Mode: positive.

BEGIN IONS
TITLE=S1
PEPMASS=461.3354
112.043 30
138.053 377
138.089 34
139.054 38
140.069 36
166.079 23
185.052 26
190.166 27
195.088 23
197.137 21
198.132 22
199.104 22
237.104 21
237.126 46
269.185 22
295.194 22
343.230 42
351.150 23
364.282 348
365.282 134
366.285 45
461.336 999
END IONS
Likely formula C25H46N2O4 ([M+Na]+, ion C25H46N2NaO4+). Likely class: Carboxylic acids and derivatives. A better scan would help confirm this. Estimated probability 0.86. Retention time: 465 s.

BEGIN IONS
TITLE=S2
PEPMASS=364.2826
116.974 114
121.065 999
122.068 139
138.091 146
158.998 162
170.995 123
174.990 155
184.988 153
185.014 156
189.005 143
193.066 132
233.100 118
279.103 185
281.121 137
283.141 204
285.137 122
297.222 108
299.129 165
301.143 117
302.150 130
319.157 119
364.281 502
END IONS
Composition C20H39NNaO3+; not identified further. This ion alone may not settle the call. Some main peaks are unassigned, so the spectrum may be mixed. Retention time: 473 s.

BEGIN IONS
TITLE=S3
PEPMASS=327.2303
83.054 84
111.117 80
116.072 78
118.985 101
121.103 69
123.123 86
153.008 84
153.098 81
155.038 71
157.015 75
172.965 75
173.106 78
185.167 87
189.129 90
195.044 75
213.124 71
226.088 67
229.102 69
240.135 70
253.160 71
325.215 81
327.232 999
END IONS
Composition C20H32NaO2+; not identified further. This ion alone may not settle the call. Retention time: 475 s.

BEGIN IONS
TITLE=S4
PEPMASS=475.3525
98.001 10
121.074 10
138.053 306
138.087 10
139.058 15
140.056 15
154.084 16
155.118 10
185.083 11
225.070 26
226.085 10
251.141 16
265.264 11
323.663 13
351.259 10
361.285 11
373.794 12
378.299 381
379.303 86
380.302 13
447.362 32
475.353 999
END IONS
Formula candidates: C28H47N2O4+ (80% of fragment height). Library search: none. Retention time: 479 s.

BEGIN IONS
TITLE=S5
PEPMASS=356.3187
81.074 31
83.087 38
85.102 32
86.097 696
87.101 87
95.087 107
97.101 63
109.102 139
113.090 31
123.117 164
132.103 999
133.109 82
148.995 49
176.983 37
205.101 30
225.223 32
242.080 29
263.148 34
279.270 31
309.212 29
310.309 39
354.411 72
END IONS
Likely formula C21H41NO3 ([M+H]+, ion C21H42NO3+). A better scan would help confirm this. Estimated probability 0.77. Retention time: 485 s.
Structure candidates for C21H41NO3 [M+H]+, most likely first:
0.12 3-methyl-2-(pentadecanoylamino)pentanoic acid, CCCCCCCCCCCCCCC(=O)NC(C(=O)O)C(C)CC
0.88 other

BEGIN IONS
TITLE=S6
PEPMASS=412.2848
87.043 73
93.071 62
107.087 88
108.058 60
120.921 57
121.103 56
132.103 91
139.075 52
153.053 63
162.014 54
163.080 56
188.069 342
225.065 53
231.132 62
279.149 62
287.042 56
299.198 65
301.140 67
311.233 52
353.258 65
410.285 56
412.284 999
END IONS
Best ion formula, uncertain: C24H39NNaO3+. This ion alone may not settle the call. Retention time: 486 s.

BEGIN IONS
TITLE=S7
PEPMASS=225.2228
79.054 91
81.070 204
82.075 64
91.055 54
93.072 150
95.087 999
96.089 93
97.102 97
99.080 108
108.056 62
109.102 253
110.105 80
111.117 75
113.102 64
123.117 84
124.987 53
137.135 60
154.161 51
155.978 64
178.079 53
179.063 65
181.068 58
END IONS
Best ion formula, uncertain: C15H29O+. A better scan would help confirm this. Estimated probability 0.87. Retention time: 488 s.

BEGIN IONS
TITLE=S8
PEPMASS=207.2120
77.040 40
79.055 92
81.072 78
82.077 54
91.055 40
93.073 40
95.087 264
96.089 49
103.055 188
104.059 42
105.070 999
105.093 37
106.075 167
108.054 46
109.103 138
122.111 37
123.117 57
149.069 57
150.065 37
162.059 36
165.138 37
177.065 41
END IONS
By mass alone: 95.087 C7H11+, 81.072 C6H9+. Formula candidates: C15H27+ (60% of fragment height). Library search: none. Retention time: 491 s.

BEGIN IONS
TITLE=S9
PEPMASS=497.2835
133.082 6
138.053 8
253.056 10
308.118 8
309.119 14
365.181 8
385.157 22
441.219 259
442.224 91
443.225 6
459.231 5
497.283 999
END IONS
Losses from the precursor: C4H8 to 441.219. Likely formula C28H43O4P ([M+Na]+, ion C28H43NaO4P+). Likely class: Organic phosphoric acids and derivatives. This ion alone may not settle the call. Estimated probability 0.83. Retention time: 492 s.

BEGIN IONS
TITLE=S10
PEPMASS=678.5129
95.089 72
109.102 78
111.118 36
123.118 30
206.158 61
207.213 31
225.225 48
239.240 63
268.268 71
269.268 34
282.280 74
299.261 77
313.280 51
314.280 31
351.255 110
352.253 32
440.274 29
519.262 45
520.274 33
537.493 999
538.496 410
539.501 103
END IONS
Losses from the precursor: C2H8NO4P to 537.493. Best ion formula, uncertain: C36H73NO8P+. Likely class: Glycerophospholipids. Estimated probability 0.75. Retention time: 493 s.

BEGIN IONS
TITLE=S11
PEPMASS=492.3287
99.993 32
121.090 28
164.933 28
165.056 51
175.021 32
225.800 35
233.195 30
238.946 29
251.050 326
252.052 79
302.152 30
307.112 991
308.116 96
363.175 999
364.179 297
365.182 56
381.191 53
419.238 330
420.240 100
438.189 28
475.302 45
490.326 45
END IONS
Tentatively bis(2,4-ditert-butylphenyl) hydrogen phosphate, CC(C)(C)c1ccc(OP(=O)(O)Oc2ccc(C(C)(C)C)cc2C(C)(C)C)c(C(C)(C)C)c1 (C28H43O4P, [M+NH4]+). Estimated probability 0.61. Retention time: 493 s.
Structure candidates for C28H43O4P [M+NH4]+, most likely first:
0.61 bis(2,4-ditert-butylphenyl) hydrogen phosphate, CC(C)(C)c1ccc(OP(=O)(O)Oc2ccc(C(C)(C)C)cc2C(C)(C)C)c(C(C)(C)C)c1
0.04 bis(2,6-ditert-butylphenyl) hydrogen phosphate, CC(C)(C)c1cccc(C(C)(C)C)c1OP(=O)(O)Oc1c(C(C)(C)C)cccc1C(C)(C)C
0.03 bis(3,5-ditert-butylphenyl) hydrogen phosphate, CC(C)(C)c1cc(OP(=O)(O)Oc2cc(C(C)(C)C)cc(C(C)(C)C)c2)cc(C(C)(C)C)c1
0.32 other

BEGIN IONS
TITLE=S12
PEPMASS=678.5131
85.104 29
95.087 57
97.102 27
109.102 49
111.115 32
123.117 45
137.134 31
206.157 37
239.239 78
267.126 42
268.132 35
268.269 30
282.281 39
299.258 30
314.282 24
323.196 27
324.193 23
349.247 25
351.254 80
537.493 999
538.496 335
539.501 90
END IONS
Losses from the precursor: C2H8NO4P to 537.493. Best ion formula, uncertain: C36H73NO8P+. Likely class: Glycerophospholipids. Estimated probability 0.75. Retention time: 495 s.

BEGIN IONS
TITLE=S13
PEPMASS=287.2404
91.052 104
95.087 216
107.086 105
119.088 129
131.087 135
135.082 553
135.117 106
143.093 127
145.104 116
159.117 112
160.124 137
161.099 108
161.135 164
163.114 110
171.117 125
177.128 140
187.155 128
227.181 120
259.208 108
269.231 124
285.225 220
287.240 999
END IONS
Losses from the precursor: H2O to 269.231, C2H4 to 259.208. Composition C20H31O+; not identified further. A better scan would help confirm this. Retention time: 495 s.

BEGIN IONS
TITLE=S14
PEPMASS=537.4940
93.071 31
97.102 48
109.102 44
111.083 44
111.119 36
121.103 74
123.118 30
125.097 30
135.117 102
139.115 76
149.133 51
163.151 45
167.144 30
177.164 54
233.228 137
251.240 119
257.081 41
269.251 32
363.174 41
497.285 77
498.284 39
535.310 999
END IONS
Composition C34H65O4+; not identified further. A better scan would help confirm this. Some main peaks are unassigned, so the spectrum may be mixed. Retention time: 500 s.

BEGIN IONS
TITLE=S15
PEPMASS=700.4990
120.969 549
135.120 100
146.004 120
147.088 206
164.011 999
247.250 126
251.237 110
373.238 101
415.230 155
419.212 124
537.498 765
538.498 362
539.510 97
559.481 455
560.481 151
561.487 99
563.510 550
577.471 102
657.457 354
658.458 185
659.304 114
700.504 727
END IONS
Losses from the precursor: C3H6 to 658.458, C2H8NO4P to 559.481. Formula: undetermined. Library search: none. Retention time: 506 s.

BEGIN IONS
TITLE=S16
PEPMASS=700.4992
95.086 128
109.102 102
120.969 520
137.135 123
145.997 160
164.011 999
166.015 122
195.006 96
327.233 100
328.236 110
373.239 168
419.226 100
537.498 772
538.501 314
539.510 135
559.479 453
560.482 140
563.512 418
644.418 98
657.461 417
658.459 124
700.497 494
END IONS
Losses from the precursor: C2H8NO4P to 559.479. Formula: undetermined. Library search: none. Retention time: 508 s.

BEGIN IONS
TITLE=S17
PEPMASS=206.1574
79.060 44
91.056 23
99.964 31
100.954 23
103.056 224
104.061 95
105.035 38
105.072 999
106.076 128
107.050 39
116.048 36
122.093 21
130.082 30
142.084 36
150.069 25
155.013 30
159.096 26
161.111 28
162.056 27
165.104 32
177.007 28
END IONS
Formula candidates: C10H24NOS+ (58% of fragment height). Top candidate: [M+H]+ of C10H23NOS. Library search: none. Retention time: 509 s.

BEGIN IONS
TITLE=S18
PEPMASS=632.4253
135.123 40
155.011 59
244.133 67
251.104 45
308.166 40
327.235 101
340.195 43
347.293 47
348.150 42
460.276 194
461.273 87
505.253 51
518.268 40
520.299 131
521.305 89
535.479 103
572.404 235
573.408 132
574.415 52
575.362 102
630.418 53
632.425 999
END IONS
Losses from the precursor: C2H4O2 to 572.404. Formula: undetermined. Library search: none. Retention time: 520 s.

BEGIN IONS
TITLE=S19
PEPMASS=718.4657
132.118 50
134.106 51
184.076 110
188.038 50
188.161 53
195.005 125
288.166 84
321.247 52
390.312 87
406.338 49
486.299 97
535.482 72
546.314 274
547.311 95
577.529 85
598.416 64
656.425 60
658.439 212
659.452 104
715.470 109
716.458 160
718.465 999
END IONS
Losses from the precursor: C2H4O2 to 658.439. Formula: undetermined. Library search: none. Retention time: 523 s.

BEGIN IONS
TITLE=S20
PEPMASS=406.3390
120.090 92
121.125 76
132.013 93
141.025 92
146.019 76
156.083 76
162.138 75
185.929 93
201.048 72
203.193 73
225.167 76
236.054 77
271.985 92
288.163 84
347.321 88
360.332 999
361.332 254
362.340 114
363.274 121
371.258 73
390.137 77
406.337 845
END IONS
Losses from the precursor: CH2O2 to 360.332. Formula: undetermined. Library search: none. Retention time: 525 s.

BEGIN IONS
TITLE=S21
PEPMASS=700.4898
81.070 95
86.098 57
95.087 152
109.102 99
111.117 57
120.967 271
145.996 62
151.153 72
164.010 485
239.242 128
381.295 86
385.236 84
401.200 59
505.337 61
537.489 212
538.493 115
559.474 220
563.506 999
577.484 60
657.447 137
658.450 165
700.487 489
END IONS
Losses from the precursor: C2H8NO4P to 559.474. Tentatively the lipid PE 31:0 (C36H72NO8P, [M+Na]+). A better scan would help confirm this. Estimated probability 0.67. Retention time: 535 s.

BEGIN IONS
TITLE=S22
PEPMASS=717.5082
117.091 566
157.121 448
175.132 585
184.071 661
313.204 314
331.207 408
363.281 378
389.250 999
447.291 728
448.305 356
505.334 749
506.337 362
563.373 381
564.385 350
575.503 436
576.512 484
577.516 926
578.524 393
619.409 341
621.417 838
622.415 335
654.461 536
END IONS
Formula candidates: C39H74O9P+ (100% of fragment height). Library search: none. Retention time: 549 s.

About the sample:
Source given for the study: environmental samples
Mass spectrometer: maXis
Preparation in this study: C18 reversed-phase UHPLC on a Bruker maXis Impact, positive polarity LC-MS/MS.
Material: bacterial isolate
Setting: cave
Data set: Cave Bacteria Metabolic Profiling
